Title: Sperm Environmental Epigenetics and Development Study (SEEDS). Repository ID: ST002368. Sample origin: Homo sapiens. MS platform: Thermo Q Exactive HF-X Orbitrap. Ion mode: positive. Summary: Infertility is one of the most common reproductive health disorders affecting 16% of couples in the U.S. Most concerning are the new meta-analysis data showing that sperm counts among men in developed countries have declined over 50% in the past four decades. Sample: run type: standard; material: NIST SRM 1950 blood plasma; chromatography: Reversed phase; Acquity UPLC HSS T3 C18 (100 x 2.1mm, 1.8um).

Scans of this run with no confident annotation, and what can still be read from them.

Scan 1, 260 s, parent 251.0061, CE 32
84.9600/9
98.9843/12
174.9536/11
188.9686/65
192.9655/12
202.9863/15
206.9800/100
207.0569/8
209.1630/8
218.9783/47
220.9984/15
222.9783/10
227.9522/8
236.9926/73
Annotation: Reads as inorganic or metal-containing ion. (p = 0.80)

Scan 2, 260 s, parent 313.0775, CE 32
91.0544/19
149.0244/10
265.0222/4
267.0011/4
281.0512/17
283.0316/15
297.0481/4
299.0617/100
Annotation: Precursor loses CH4O to 281.0512. By mass alone: 91.0544 C7H7+. No formula scored well. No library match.

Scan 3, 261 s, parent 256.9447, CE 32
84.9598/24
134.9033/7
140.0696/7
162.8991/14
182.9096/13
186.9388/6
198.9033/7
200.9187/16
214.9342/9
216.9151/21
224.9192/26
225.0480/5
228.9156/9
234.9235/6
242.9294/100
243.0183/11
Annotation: Reads as inorganic or metal-containing ion. (p = 0.80)

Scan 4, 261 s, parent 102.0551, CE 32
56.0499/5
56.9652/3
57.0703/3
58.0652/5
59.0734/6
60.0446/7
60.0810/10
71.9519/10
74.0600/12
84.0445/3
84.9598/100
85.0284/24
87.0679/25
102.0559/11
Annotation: Ion C4H8NO2+, likely [M+H]+ of C4H7NO2; structure open. The spectrum may be mixed.

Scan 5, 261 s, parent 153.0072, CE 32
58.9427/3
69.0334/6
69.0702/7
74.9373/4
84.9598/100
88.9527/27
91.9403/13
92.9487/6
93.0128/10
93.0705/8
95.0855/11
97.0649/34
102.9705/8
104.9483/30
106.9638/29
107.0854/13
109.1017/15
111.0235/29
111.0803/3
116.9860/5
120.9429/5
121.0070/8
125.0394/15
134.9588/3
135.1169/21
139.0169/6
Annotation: No formula scored well. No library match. The spectrum may be mixed.

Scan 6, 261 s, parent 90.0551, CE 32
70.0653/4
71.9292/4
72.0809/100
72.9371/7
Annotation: Best ion formula, uncertain: C3H8NO2+. Much of the strong signal is not assigned to this ion. The spectrum may be mixed.

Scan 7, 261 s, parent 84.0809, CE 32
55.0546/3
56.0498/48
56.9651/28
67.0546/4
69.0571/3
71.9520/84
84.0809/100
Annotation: Composition C5H10N+; not identified further. The spectrum may be mixed.

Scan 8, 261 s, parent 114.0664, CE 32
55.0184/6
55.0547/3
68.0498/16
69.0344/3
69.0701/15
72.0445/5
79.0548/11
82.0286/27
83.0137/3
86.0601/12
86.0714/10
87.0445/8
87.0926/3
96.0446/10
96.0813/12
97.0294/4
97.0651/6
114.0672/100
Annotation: Composition C4H8N3O+; not identified further. The spectrum may be mixed.

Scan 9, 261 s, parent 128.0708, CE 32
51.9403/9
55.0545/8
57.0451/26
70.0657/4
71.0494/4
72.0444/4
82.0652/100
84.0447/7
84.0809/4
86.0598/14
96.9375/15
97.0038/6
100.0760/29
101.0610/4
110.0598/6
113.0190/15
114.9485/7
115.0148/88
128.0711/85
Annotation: Composition C6H10NO2+; not identified further. The spectrum may be mixed.

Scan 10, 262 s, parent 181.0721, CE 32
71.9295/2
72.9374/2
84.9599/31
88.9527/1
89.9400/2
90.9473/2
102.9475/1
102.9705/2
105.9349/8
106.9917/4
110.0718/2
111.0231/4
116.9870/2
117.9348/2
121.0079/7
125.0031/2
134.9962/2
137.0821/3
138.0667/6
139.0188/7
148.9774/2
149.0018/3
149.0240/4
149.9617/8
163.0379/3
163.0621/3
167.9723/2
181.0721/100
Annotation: Best ion formula, uncertain: C7H9N4O2+. A better scan would help confirm this. The spectrum may be mixed.

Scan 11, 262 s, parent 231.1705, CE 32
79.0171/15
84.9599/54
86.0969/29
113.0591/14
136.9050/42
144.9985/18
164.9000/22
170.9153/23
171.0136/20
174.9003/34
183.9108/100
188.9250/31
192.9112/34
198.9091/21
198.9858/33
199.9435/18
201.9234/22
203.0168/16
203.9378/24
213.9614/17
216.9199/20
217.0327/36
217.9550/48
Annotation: Best ion formula, uncertain: C11H23N2O3+. A better scan would help confirm this. Much of the strong signal is not assigned to this ion.

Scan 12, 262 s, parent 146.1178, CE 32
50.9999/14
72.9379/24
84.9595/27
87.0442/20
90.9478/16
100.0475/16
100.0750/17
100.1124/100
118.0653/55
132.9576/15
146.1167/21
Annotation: Composition C7H16NO2+; not identified further. The spectrum may be mixed.

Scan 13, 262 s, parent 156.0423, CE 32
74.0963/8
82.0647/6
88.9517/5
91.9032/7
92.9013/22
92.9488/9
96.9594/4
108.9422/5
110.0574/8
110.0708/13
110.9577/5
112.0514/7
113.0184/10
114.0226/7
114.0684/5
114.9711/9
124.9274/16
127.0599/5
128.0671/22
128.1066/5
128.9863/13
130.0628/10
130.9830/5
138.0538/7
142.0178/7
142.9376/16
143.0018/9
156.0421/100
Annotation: Precursor loses CO2 to 112.0514. No formula scored well. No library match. The spectrum may be mixed.

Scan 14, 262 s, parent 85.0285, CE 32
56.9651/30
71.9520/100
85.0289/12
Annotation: Best ion formula, uncertain: C4H5O2+. Another ion of the same compound would help confirm this. The spectrum may be mixed.

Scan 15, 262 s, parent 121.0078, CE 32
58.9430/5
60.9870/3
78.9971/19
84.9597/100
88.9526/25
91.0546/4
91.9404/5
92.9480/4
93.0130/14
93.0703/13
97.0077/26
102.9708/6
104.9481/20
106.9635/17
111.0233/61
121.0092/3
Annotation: Reads as inorganic or metal-containing ion. A better scan would help confirm this. (p = 0.78) The spectrum may be mixed.
